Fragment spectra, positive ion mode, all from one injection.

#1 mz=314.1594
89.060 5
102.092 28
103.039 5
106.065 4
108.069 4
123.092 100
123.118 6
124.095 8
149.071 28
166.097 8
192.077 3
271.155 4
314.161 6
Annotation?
Tentative composition C15H24NO6+. This spectrum alone may not be enough to confirm it. Much of the strong signal is not assigned to this ion. It comes off at 1.6 min.

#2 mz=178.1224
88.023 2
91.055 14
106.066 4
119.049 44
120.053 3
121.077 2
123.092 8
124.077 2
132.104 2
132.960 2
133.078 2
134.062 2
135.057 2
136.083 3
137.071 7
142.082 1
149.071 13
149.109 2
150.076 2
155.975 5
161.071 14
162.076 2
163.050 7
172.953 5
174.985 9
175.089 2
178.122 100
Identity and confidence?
Ion formula C11H16NO+; adduct and structure open. It comes off at 1.6 min.

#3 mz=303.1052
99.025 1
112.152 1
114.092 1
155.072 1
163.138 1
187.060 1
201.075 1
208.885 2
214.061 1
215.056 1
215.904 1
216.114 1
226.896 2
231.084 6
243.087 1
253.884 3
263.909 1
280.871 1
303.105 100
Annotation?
Tentative composition C11H20NaO8+. This scan alone may not settle the call. It comes off at 1.6 min.

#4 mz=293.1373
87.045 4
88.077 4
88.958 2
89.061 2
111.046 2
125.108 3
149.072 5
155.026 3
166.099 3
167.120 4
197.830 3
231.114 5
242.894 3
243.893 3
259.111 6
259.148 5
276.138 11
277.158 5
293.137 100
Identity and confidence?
Ion C15H18N4NaO+, likely [M+Na]+ of C15H18N4O; structure open. Class: Benzene and substituted derivatives. Another ion of the same compound would help confirm this. It comes off at 1.6 min.
Peak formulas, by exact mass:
88.077 C4H10NO+
125.108 C7H13N2+
149.072 C8H9N2O+
166.099 C8H12N3O+
167.120 C9H15N2O+
293.137 C15H18N4NaO+ (precursor)

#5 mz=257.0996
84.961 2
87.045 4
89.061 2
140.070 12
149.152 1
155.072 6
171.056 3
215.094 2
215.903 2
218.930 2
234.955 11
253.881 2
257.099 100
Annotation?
Tentative composition C10H18NaO6+. Another ion of the same compound would help confirm this. It comes off at 1.6 min.

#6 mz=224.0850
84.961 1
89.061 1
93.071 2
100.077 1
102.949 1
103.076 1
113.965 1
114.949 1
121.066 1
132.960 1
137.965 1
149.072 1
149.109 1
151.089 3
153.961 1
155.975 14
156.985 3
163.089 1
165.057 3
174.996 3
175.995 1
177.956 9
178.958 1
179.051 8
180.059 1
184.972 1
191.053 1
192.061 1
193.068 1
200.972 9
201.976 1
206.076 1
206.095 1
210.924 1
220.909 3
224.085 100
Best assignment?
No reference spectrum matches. No confident formula. Neutral losses: H2O to 206.076. Low-mass fragments fit 93.071 C7H9+. It comes off at 1.6 min.

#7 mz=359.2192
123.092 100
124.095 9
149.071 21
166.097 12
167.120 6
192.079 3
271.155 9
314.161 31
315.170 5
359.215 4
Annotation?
Tentative composition C18H27N6O2+. It comes off at 1.6 min.
Peak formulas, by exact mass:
123.092 C7H11N2+
149.071 C8H9N2O+
166.097 C8H12N3O+
167.120 C9H15N2O+
271.155 C15H19N4O+ loss of C3H8N2O
314.161 C16H20N5O2+ loss of C2H7N

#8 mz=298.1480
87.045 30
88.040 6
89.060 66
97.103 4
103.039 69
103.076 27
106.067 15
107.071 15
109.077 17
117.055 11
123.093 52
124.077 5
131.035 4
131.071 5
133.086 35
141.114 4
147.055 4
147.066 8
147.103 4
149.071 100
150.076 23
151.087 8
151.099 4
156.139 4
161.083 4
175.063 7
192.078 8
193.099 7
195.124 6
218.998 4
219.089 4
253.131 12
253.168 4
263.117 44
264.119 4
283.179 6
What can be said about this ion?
Tentative composition C11H24NO8+. Another ion of the same compound would help confirm this. It comes off at 1.7 min.
Peak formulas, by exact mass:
87.045 C4H7O2+
89.060 C4H9O2+
103.039 C4H7O3+
103.076 C5H11O2+
107.071 C4H11O3+
117.055 C5H9O3+
131.071 C6H11O3+
147.066 C6H11O4+
147.103 C7H15O3+
195.124 C8H19O5+
219.089 C9H15O6+ loss of C2H9NO2
253.131 C10H21O7+ loss of CH3NO

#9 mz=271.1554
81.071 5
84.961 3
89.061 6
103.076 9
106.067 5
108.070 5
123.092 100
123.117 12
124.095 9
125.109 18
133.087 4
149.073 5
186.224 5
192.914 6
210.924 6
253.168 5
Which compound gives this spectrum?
Ion C15H19N4O+, likely [M+H]+ of C15H18N4O; structure open. Class: Benzene and substituted derivatives. It comes off at 1.7 min.
Ranked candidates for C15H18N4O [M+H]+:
1,3-bis(5-amino-2-methylphenyl)urea, Cc1ccc(N)cc1NC(=O)Nc1cc(N)ccc1C (0.32)
1,3-bis(3-amino-4-methylphenyl)urea, Cc1ccc(NC(=O)Nc2ccc(C)c(N)c2)cc1N (0.12)
other (0.56)
Peak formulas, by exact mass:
81.071 C6H9+
106.067 C7H8N+
123.092 C7H11N2+
123.117 C9H15+
125.109 C7H13N2+
149.073 C8H9N2O+

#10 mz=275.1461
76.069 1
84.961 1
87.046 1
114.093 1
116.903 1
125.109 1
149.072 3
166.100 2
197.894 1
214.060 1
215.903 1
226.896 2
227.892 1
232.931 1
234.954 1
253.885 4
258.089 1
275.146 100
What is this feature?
Ion formula C11H24NaO6+; adduct and structure open. Another ion of the same compound would help confirm this. It comes off at 1.7 min.

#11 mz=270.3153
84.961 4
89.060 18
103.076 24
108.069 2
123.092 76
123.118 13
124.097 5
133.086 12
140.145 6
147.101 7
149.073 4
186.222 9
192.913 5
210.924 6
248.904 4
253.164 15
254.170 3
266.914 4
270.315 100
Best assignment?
Tentative composition C18H40N+. This scan alone may not settle the call. Much of the strong signal is not assigned to this ion. It comes off at 1.7 min.

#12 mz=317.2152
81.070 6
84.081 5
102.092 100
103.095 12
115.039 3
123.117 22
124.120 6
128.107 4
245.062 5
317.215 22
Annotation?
Ion C16H30NO5+, likely [M+H]+ of C16H29NO5; structure open. The selected precursor is its M+1 isotope peak. It comes off at 1.7 min.

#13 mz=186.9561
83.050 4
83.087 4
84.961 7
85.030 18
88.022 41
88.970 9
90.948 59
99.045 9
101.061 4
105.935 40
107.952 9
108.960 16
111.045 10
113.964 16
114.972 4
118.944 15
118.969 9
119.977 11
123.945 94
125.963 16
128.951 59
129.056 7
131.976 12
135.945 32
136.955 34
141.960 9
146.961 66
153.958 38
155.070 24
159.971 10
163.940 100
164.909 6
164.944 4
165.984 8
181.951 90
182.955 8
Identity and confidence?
Likely inorganic or metal-containing ion. It comes off at 1.7 min.

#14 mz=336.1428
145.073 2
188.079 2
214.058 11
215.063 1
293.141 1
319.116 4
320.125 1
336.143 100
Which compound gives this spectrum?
Ion C16H19N5NaO2+, likely [M+Na]+ of C16H19N5O2; structure open. It comes off at 1.7 min.
Peak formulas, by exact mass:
188.079 C8H11N3NaO+
214.058 C9H9N3NaO2+
293.141 C15H18N4NaO+ loss of HNCO
319.116 C16H16N4NaO2+ loss of NH3
336.143 C16H19N5NaO2+ (precursor)

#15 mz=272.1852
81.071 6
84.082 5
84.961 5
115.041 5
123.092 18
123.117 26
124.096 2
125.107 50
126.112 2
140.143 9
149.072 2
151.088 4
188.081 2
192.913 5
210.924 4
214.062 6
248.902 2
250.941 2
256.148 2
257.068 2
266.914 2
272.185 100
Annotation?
Ion C14H26NO4+, likely [M+H]+ of C14H25NO4; structure open. It comes off at 1.7 min.

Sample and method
Source: Homo sapiens
Mass spectrometer: Q Exactive
Study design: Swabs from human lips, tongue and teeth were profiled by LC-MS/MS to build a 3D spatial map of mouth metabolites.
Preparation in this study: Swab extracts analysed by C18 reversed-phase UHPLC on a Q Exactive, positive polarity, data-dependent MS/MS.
Material: mouth swab
Method: C18 RP-UHPLC, Q Exactive, positive mode
Dataset: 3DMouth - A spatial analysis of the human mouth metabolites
